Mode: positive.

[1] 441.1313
441.131 100 C22H26KO7+ (precursor)
74.096 41
130.159 27
123.081 18 C8H11O+
97.065 16 C6H9O+
99.044 10 C5H7O2+
89.060 10 C4H9O2+
131.163 9
99.081 9 C6H11O+
285.124 9 C16H22KO2+
169.086 9 C9H13O3+
137.096 9 C9H13O+
113.060 8 C6H9O2+
139.112 8 C9H15O+
C22H26KO7+; most likely C22H26O7 as [M+K]+. No structure assigned. Another ion of the same compound would help confirm this. Retention 6.2 min.

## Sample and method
Study organism: Cyanobacteria
Acquired on: Q Exactive
Preparation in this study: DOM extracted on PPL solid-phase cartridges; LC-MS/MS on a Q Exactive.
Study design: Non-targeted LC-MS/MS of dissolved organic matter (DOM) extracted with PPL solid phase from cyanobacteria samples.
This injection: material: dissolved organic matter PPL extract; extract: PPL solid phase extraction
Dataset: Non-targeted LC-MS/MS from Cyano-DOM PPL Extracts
